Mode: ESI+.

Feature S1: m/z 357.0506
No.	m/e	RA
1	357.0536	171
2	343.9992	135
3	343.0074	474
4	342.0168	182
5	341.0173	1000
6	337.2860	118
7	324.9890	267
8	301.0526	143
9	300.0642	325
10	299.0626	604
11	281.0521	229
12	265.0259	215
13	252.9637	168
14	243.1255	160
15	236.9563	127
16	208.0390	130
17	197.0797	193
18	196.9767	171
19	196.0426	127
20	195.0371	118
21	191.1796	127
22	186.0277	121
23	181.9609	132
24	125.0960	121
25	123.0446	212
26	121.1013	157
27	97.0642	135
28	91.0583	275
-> By mass alone: 123.0446 C7H7O2+, 121.1013 C9H13+. Formula: undetermined. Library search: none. Elutes at 288 s.

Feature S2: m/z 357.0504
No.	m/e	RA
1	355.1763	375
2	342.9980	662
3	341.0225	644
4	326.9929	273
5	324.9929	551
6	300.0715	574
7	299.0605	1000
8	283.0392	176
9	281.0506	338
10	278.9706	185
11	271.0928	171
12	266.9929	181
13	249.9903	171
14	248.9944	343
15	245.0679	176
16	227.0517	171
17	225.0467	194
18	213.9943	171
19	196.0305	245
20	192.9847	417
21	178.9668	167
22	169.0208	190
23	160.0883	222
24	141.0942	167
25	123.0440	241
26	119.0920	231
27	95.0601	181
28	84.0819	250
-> By mass alone: 95.0601 C5H7N2+, 84.0819 C5H10N+. Formula: undetermined. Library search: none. Elutes at 288 s.

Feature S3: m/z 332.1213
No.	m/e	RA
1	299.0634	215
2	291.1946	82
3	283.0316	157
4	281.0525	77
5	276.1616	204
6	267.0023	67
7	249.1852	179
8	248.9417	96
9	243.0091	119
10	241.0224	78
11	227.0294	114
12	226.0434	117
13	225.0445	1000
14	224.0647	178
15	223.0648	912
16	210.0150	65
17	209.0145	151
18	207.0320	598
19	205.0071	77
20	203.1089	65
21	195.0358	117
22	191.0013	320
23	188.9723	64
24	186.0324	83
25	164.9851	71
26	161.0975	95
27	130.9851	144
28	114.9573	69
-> Reads as siloxane background ion. Confidence 0.95. Elutes at 280 s.

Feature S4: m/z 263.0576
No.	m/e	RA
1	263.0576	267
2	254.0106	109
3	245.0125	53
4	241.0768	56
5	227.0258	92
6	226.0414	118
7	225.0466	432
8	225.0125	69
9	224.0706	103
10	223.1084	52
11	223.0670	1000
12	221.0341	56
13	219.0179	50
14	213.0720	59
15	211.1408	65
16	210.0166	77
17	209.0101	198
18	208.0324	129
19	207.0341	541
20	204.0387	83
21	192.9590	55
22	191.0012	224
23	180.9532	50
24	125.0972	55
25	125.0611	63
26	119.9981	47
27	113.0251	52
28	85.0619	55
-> Reads as siloxane background ion. Confidence 0.95. Elutes at 286 s.

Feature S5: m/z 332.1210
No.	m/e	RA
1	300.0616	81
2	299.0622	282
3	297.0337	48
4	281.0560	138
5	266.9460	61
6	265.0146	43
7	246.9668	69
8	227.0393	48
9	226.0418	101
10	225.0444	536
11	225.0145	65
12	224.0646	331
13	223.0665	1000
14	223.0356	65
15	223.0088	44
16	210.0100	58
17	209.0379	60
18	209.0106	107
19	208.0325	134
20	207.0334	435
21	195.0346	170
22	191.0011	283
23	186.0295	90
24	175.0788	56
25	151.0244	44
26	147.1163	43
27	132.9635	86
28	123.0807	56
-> Reads as siloxane background ion. Confidence 0.95. Elutes at 289 s.

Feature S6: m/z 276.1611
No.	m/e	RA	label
1	276.1604	1000	C16H22NO3+ (precursor)
2	274.2747	23
3	261.1370	175	C15H19NO3+•
4	260.1290	269	C15H18NO3+ loss of CH4
5	246.1100	29
6	221.1043	13
7	220.0988	37
8	203.1333	44
9	202.1237	107	C13H16NO+ loss of C3H6O2
10	200.1068	38	C13H14NO+ loss of C3H8O2
11	188.1066	14	C12H14NO+ loss of C4H8O2
12	187.0980	60
13	186.0898	78
14	172.0737	26
15	165.0449	13
16	161.0878	15
17	160.1132	18	C11H14N+
18	160.0731	20
19	159.0796	13
20	158.1024	14
21	146.0586	22
22	144.0813	36	C10H10N+
23	131.0500	13	C9H7O+
24	128.0590	20
25	127.1302	16
26	120.0832	14
27	99.0817	15
28	93.0317	15
-> Ion formula C16H22NO3+; adduct and structure open. A better scan would help confirm this. Confidence 0.95. Elutes at 280 s.
Structure candidates for C16H21NO3 [M+H]+, most likely first: Methylenedioxypyrovalerone, CCCC(C(=O)c1ccc2c(c1)OCO2)N1CCCC1: 18%; OC12CCCCC1C(c1ccc3c(c1)OCO3)NCC2: 3%; something else: 79%

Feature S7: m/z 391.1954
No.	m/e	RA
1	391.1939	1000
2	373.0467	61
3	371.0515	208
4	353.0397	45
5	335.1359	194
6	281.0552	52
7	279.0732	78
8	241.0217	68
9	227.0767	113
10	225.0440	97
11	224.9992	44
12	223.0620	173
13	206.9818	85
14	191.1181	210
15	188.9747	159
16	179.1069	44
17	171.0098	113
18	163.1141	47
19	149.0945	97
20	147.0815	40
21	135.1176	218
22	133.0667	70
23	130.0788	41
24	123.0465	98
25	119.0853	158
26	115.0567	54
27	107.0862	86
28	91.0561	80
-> By mass alone: 135.1176 C10H15+, 119.0853 C9H11+, 107.0862 C8H11+. Formula: undetermined. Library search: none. Elutes at 289 s.

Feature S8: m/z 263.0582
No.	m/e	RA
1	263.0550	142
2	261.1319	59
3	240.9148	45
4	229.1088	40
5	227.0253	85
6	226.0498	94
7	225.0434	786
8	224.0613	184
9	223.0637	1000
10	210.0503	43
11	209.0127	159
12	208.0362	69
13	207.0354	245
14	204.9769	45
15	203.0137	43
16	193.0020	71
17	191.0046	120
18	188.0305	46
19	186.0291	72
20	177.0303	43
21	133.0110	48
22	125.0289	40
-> Reads as siloxane background ion. Confidence 0.95. Elutes at 287 s.

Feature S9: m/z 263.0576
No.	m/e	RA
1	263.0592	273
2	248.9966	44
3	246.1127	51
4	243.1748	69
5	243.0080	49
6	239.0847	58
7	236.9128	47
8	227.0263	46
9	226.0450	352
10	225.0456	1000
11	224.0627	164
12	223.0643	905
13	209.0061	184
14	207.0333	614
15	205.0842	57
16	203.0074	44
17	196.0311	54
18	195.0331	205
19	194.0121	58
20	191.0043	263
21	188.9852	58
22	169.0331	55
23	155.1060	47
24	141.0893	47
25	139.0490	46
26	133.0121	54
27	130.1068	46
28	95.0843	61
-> Reads as siloxane background ion. Confidence 0.95. Elutes at 282 s.

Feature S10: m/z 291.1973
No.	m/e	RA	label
1	291.1970	956	C18H27O3+ (precursor)
2	250.1906	165
3	249.1866	1000	C16H25O2+ loss of C2H2O
4	233.1558	217
5	219.1398	75
6	203.1066	118	C13H15O2+ loss of C5H12O
7	175.0776	46
-> Ion formula C18H27O3+; adduct and structure open. A better scan would help confirm this. Confidence 0.97. Elutes at 280 s.
Structure candidates for C18H26O3 [M+H]+, most likely first: Octinoxate, CCCCC(CC)COC(=O)C=Cc1ccc(OC)cc1: 9%; COc1cc(C)c(OC(C)=O)c2c1C(C)CCC2C(C)C: 3%; something else: 88%

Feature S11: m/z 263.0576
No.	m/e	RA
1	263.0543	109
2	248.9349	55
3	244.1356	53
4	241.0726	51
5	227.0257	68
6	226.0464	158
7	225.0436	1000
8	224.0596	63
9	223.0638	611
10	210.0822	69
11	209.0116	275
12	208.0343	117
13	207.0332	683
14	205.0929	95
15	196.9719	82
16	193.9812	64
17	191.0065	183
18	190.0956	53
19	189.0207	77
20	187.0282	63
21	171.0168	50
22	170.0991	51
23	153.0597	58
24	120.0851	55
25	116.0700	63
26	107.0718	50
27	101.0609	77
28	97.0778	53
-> Reads as siloxane background ion. Confidence 0.95. Elutes at 281 s.

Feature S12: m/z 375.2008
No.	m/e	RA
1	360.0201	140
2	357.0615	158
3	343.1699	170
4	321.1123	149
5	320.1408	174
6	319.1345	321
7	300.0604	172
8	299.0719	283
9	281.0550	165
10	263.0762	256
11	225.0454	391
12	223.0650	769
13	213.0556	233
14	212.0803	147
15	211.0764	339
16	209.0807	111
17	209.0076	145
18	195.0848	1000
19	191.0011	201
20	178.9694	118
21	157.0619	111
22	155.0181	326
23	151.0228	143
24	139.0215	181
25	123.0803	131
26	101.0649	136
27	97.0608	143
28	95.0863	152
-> Ion formula probably C22H31O3S+. Some main peaks are unassigned, so the spectrum may be mixed. Elutes at 287 s.

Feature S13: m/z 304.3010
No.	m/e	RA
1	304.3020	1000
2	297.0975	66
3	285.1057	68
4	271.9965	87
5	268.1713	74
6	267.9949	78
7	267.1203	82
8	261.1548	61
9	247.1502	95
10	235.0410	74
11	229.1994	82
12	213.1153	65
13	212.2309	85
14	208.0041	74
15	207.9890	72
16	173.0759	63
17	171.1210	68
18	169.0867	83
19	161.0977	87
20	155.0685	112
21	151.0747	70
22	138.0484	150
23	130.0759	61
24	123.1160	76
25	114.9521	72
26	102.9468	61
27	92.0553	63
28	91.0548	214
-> Ion formula probably C21H38N+. Elutes at 285 s.

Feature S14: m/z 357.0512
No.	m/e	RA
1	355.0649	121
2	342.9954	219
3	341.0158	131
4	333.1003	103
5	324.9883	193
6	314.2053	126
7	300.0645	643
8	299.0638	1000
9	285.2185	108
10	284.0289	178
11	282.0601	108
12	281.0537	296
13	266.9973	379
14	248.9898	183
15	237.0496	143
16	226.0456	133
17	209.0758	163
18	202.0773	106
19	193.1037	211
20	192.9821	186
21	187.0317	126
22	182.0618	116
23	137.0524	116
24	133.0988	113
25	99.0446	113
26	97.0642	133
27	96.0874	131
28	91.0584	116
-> By mass alone: 99.0446 C5H7O2+. Formula: undetermined. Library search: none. Elutes at 282 s.

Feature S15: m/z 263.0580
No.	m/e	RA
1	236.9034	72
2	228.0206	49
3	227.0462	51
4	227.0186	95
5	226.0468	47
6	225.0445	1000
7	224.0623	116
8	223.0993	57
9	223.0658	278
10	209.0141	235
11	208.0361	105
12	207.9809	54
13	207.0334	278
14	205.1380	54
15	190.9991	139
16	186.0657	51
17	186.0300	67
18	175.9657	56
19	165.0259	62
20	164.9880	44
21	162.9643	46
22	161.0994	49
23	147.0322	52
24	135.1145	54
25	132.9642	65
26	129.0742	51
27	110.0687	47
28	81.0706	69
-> Reads as siloxane background ion. Confidence 0.95. Elutes at 288 s.

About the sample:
Source: Eggerthella lenta
Acquired on: maXis
Preparation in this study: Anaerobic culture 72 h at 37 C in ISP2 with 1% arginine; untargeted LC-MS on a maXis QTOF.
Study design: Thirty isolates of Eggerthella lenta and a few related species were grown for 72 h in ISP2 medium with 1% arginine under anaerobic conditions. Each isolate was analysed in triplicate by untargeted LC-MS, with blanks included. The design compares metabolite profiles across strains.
Setting: anaerobic, 37 C
Strain: DSM2243DSMZ
Method: maXis
Medium: ISP2 with 1% arginine
Time: 72 h
Dataset: UCSF E lenta cultures of 30 isolates
Tags: culture
Repository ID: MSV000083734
